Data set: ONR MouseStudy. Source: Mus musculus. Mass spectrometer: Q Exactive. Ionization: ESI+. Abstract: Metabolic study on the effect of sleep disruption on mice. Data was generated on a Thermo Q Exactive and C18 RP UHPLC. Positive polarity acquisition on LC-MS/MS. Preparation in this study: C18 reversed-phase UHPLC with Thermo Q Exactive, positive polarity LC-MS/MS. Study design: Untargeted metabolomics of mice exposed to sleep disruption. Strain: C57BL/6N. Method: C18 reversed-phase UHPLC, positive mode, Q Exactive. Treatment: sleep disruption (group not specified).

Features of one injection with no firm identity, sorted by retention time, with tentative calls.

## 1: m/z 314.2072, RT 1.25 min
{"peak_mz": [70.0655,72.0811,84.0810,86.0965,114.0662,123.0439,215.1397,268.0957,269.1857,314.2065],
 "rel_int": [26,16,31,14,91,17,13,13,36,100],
 "ann": ["C4H8N+","C4H10N+","C5H10N+","C5H12N+","C4H8N3O+","C7H7O2+","C10H19N2O3+","","C14H25N2O3+","C15H28N3O4+ precursor"]}
Best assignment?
C15H28N3O4+; most likely C15H27N3O4 as [M+H]+. No structure assigned.
Ranked candidates for C15H27N3O4 [M+H]+: 0.46 Val-Val-Pro, CC(C)C(N)C(=O)NC(C(=O)N1CCCC1C(=O)O)C(C)C; 0.54 something else

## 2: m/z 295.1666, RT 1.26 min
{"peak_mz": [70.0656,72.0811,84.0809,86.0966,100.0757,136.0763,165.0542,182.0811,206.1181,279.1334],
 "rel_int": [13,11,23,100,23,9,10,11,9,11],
 "ann": ["C4H8N+","C4H10N+","C5H10N+","C5H12N+","C5H10NO+","C8H10NO+","C9H9O3+","C9H12NO3+","C12H16NO2+","C14H19N2O4+"]}
Which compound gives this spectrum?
Likely H-Leu-Tyr-OH, CC(C)CC(N)C(=O)NC(Cc1ccc(O)cc1)C(=O)O or a close isomer (C15H22N2O4, [M+H]+). Class: Carboxylic acids and derivatives.
Ranked candidates for C15H22N2O4 [M+H]+: 0.31 H-Leu-Tyr-OH, CC(C)CC(N)C(=O)NC(Cc1ccc(O)cc1)C(=O)O; 0.09 Ile-Tyr, CCC(C)C(N)C(=O)NC(Cc1ccc(O)cc1)C(=O)O; 0.60 something else

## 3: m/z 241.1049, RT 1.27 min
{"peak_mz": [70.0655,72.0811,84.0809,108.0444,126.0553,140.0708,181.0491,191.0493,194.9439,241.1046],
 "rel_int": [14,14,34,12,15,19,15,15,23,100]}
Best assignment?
Small ions: 84.0809 C5H10N+, 72.0811 C4H10N+, 70.0655 C4H8N+. Commonly read as 84.0809 (lysine or pipecolate immonium), 70.0655 (proline immonium), though other structures fit. Formula: undetermined. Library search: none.

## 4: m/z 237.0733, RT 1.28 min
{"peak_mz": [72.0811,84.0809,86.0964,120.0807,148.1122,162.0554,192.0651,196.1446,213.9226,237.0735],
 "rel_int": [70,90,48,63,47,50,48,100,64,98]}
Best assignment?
Small ions: 86.0964 C5H12N+, 84.0809 C5H10N+, 72.0811 C4H10N+. Commonly read as 86.0964 (leucine or isoleucine immonium), 84.0809 (lysine or pipecolate immonium), though other structures fit. Formula: undetermined. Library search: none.

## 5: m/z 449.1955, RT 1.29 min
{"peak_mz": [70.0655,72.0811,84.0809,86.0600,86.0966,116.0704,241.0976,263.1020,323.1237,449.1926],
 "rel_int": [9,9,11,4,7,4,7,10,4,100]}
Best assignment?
Small ions: 116.0704 C5H10NO2+, 86.0966 C5H12N+, 86.0600 C4H8NO+, 84.0809 C5H10N+, 72.0811 C4H10N+, 70.0655 C4H8N+. Commonly read as 86.0966 (leucine or isoleucine immonium), 84.0809 (lysine or pipecolate immonium), 70.0655 (proline immonium), though other structures fit. Formula: undetermined. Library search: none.

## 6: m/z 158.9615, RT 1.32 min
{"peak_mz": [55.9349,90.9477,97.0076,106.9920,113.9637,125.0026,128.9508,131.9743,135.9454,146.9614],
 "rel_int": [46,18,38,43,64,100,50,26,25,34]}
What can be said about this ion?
Reads as inorganic or metal-containing ion.

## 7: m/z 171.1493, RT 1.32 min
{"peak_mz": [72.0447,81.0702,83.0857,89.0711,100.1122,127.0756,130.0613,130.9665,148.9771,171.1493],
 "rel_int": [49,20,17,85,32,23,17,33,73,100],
 "ann": ["C3H6NO+","C6H9+","C6H11+","C3H9N2O+","C6H14N+","","","","","C9H19N2O+ precursor"]}
What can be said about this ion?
C9H19N2O+; most likely C9H18N2O as [M+H]+. No structure assigned.

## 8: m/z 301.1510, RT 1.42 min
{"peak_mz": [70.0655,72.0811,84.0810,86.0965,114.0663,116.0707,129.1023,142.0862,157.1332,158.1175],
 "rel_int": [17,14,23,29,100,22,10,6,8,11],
 "ann": ["C4H8N+","C4H10N+","C5H10N+","C5H12N+","C4H8N3O+","","C6H13N2O+","C7H12NO2+","C8H17N2O+","C8H16NO2+"]}
What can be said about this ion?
C12H21N4O5+; most likely C12H20N4O5 as [M+H]+. No structure assigned.

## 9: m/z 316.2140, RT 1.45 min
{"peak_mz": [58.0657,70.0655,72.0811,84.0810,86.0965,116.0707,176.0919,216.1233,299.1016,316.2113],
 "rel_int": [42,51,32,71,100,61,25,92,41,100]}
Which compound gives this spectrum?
Small ions: 116.0707 C5H10NO2+, 86.0965 C5H12N+, 84.0810 C5H10N+, 72.0811 C4H10N+, 70.0655 C4H8N+, 58.0657 C3H8N+. Commonly read as 86.0965 (leucine or isoleucine immonium), 84.0810 (lysine or pipecolate immonium), 70.0655 (proline immonium), though other structures fit. Formula: undetermined. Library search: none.

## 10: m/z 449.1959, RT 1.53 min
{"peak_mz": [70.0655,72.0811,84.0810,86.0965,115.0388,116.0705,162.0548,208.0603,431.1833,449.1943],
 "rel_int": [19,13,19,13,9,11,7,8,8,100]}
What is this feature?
Small ions: 116.0705 C5H10NO2+, 115.0388 C5H7O3+, 86.0965 C5H12N+, 84.0810 C5H10N+, 72.0811 C4H10N+, 70.0655 C4H8N+. Commonly read as 86.0965 (leucine or isoleucine immonium), 84.0810 (lysine or pipecolate immonium), 70.0655 (proline immonium), though other structures fit. Formula: undetermined. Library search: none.

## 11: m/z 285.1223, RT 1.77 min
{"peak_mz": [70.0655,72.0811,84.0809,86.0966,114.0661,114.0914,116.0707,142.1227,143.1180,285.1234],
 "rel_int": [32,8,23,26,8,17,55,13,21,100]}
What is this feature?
Candidate ion formulas, none certain: C16H17N2O3+ 0.77. The first would be C16H16N2O3 as [M+H]+. If C16H17N2O3+: fragments: 116.0707 C5H10NO2+, 114.0914 C6H12NO+, 84.0809 C5H10N+, 72.0811 C4H10N+, 70.0655 C4H8N+. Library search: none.

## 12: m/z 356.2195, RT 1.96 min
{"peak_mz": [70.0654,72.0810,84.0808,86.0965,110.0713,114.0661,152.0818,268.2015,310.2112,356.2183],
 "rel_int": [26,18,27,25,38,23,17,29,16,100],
 "ann": ["C4H8N+","C4H10N+","C5H10N+","C5H12N+","C5H8N3+","C4H8N3O+","C7H10N3O+","C14H26N3O2+","C16H28N3O3+","C17H30N3O5+ precursor"]}
What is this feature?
Ion formula probably C17H30N3O5+.

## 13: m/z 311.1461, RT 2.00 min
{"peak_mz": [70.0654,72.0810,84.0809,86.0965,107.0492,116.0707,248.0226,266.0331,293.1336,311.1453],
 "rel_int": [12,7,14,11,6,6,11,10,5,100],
 "ann": ["C4H8N+","C4H10N+","C5H10N+","C5H12N+","C7H7O+","C5H10NO2+","","","","C12H19N6O4+ precursor"]}
Best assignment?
Ion formula probably C12H19N6O4+. The call may need more than this one scan.
Ranked candidates for C6H9N3O2 [2M+H]+: 0.30 histidine, NC(Cc1c[nH]cn1)C(=O)O; 0.70 something else

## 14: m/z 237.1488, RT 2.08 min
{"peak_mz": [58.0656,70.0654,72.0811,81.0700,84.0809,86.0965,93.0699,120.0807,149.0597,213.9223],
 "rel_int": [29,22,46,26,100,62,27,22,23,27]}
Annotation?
Small ions: 93.0699 C7H9+, 86.0965 C5H12N+, 84.0809 C5H10N+, 81.0700 C6H9+, 72.0811 C4H10N+, 70.0654 C4H8N+, 58.0656 C3H8N+. Commonly read as 86.0965 (leucine or isoleucine immonium), 84.0809 (lysine or pipecolate immonium), 70.0654 (proline immonium), though other structures fit. Formula: undetermined. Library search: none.

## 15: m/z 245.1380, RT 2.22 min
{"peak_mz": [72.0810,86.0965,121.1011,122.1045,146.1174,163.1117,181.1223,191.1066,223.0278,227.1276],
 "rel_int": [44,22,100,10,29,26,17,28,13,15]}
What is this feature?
Mass differences fit H2O to 227.1276, 3 H2O to 191.1066, CH2O2 + H2O to 181.1223. Small ions: 86.0965 C5H12N+, 72.0810 C4H10N+. Commonly read as 86.0965 (leucine or isoleucine immonium), though other structures fit. Formula: undetermined. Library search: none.

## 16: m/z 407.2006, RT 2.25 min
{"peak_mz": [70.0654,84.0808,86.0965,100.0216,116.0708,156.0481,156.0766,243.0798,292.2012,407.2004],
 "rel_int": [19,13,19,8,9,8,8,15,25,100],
 "ann": ["C4H8N+","C5H10N+","C5H12N+","","C5H10NO2+","","C6H10N3O2+","","","C16H28N6NaO5+ precursor"]}
What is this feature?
Ion formula probably C16H28N6NaO5+. The call may need more than this one scan.

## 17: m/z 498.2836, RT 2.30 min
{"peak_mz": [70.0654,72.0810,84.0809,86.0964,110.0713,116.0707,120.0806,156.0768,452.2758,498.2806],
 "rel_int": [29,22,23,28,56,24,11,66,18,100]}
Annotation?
Small ions: 120.0806 C8H10N+, 116.0707 C5H10NO2+, 86.0964 C5H12N+, 84.0809 C5H10N+, 72.0810 C4H10N+, 70.0654 C4H8N+. Commonly read as 120.0806 (phenylalanine immonium), 86.0964 (leucine or isoleucine immonium), 84.0809 (lysine or pipecolate immonium), though other structures fit. Formula: undetermined. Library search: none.

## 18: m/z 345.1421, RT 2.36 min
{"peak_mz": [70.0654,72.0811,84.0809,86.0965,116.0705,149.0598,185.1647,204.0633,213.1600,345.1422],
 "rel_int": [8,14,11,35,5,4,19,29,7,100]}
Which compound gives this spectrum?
Small ions: 116.0705 C5H10NO2+, 86.0965 C5H12N+, 84.0809 C5H10N+, 72.0811 C4H10N+, 70.0654 C4H8N+. Commonly read as 86.0965 (leucine or isoleucine immonium), 84.0809 (lysine or pipecolate immonium), 70.0654 (proline immonium), though other structures fit. Candidate ion formulas, none certain: C16H22N2NaO5+ 0.14. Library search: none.

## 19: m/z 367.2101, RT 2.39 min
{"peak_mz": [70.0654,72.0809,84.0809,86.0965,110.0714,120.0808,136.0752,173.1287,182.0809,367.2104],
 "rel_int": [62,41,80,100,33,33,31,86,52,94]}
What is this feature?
Small ions: 120.0808 C8H10N+, 86.0965 C5H12N+, 84.0809 C5H10N+, 72.0809 C4H10N+, 70.0654 C4H8N+. Commonly read as 120.0808 (phenylalanine immonium), 86.0965 (leucine or isoleucine immonium), 84.0809 (lysine or pipecolate immonium), though other structures fit. Formula: undetermined. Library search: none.

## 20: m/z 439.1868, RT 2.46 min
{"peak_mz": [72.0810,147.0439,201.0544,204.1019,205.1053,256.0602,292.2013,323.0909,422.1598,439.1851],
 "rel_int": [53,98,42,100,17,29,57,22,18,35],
 "ann": ["C4H10N+","C9H7O2+","C12H9O3+","C12H14NO2+","","C14H10NO4+","","C19H15O5+","C24H24NO6+","C24H27N2O6+ precursor"]}
Best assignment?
C24H27N2O6+; most likely C24H26N2O6 as [M+H]+. No structure assigned. This scan alone may not settle the call.

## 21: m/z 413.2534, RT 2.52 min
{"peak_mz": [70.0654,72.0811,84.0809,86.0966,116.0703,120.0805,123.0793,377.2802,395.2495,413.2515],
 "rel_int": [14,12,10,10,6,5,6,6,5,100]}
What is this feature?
Small ions: 120.0805 C8H10N+, 116.0703 C5H10NO2+, 86.0966 C5H12N+, 84.0809 C5H10N+, 72.0811 C4H10N+, 70.0654 C4H8N+. Commonly read as 120.0805 (phenylalanine immonium), 86.0966 (leucine or isoleucine immonium), 84.0809 (lysine or pipecolate immonium), though other structures fit. Candidate ion formulas, none certain: C23H33N4O3+ 0.08. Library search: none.

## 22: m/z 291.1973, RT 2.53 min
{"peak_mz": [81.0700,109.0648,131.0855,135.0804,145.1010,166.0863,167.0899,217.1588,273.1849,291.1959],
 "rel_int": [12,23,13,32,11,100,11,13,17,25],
 "ann": ["C6H9+","C7H9O+","C10H11+","C9H11O+","C11H13+","","","C15H21O+","C18H25O2+","C18H27O3+ precursor"]}
Best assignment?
The ion is C18H27O3+.

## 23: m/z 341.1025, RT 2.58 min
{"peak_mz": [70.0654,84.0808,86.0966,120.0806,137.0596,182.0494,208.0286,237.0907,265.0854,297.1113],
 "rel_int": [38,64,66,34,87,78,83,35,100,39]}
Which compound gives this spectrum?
Small ions: 120.0806 C8H10N+, 86.0966 C5H12N+, 84.0808 C5H10N+, 70.0654 C4H8N+. Commonly read as 120.0806 (phenylalanine immonium), 86.0966 (leucine or isoleucine immonium), 84.0808 (lysine or pipecolate immonium), though other structures fit. Formula: undetermined. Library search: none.

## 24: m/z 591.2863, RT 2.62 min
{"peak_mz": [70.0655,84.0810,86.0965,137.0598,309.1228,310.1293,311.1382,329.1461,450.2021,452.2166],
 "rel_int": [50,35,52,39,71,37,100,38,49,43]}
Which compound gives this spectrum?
Small ions: 86.0965 C5H12N+, 84.0810 C5H10N+, 70.0655 C4H8N+. Commonly read as 86.0965 (leucine or isoleucine immonium), 84.0810 (lysine or pipecolate immonium), 70.0655 (proline immonium), though other structures fit. Formula: undetermined. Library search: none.

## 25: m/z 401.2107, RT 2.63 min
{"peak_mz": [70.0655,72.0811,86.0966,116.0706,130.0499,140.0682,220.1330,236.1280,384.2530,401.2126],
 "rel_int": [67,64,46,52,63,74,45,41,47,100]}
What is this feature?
Small ions: 130.0499 C5H8NO3+, 116.0706 C5H10NO2+, 86.0966 C5H12N+, 72.0811 C4H10N+, 70.0655 C4H8N+. Commonly read as 86.0966 (leucine or isoleucine immonium), 70.0655 (proline immonium), though other structures fit. Formula: undetermined. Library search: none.

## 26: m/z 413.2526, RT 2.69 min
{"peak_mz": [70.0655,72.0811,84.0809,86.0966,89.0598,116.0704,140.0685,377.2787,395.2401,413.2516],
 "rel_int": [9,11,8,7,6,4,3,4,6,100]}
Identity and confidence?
Small ions: 116.0704 C5H10NO2+, 89.0598 C4H9O2+, 86.0966 C5H12N+, 84.0809 C5H10N+, 72.0811 C4H10N+, 70.0655 C4H8N+. Commonly read as 89.0598 (polyethylene glycol unit), 86.0966 (leucine or isoleucine immonium), 84.0809 (lysine or pipecolate immonium), though other structures fit. Formula: undetermined. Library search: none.

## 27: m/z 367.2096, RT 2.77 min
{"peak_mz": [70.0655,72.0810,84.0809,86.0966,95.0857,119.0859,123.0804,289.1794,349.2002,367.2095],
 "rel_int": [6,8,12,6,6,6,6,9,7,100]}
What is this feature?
Mass differences fit H2O to 349.2002. Small ions: 119.0859 C9H11+, 95.0857 C7H11+, 86.0966 C5H12N+, 84.0809 C5H10N+, 72.0810 C4H10N+, 70.0655 C4H8N+. Commonly read as 86.0966 (leucine or isoleucine immonium), 84.0809 (lysine or pipecolate immonium), 70.0655 (proline immonium), though other structures fit. Formula: undetermined. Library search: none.

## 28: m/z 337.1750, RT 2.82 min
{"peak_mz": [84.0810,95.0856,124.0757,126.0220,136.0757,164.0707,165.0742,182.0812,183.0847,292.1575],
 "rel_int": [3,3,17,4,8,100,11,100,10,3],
 "ann": ["","","C7H10NO+","","C8H10NO+","C9H10NO2+","","C9H12NO3+","",""]}
Best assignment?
Ion formula probably C17H25N2O5+. This ion alone may not settle the call.

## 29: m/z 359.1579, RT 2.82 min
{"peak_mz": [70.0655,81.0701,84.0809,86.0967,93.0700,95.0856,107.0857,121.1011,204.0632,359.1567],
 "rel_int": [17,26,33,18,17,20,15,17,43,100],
 "ann": ["C4H8N+","C6H9+","C5H10N+","C5H12N+","C7H9+","C7H11+","C8H11+","","C9H11NNaO3+","C17H24N2NaO5+ precursor"]}
Best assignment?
Ion formula probably C17H24N2NaO5+. This scan alone may not settle the call.

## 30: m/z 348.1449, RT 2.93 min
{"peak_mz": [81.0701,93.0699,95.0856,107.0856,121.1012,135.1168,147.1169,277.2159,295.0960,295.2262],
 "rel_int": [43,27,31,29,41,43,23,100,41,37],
 "ann": ["C6H9+","C7H9+","C7H11+","C8H11+","","C10H15+","C11H15+","","C18H15O4+",""]}
What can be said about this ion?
C18H22NO6+; most likely C18H18O6 as [M+NH4]+. No structure assigned.

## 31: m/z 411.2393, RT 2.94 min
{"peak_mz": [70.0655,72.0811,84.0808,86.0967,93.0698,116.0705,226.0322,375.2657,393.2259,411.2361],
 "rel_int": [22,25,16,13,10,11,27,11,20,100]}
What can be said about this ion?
Small ions: 116.0705 C5H10NO2+, 93.0698 C7H9+, 86.0967 C5H12N+, 84.0808 C5H10N+, 72.0811 C4H10N+, 70.0655 C4H8N+. Commonly read as 86.0967 (leucine or isoleucine immonium), 84.0808 (lysine or pipecolate immonium), 70.0655 (proline immonium), though other structures fit. Formula: undetermined. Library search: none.

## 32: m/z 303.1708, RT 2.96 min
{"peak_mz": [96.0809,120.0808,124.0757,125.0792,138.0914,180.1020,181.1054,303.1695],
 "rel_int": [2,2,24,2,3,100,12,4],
 "ann": ["","","C7H10NO+","","","C10H14NO2+","","C17H23N2O3+ precursor"]}
Best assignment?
Ion formula probably C17H23N2O3+.

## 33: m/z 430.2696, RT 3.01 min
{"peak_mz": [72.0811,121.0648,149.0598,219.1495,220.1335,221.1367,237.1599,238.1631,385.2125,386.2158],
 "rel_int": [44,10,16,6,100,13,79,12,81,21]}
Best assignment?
Mass differences fit C2H7N to 385.2125. Small ions: 72.0811 C4H10N+. Candidate ion formulas, none certain: C24H36N3O4+ 0.21. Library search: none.

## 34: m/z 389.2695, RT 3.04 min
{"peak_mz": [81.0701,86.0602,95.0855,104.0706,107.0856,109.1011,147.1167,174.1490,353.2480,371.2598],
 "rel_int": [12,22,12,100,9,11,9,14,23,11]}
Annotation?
Ion formula probably C24H37O4+. This scan alone may not settle the call. Much of the strong signal is not assigned to this ion.
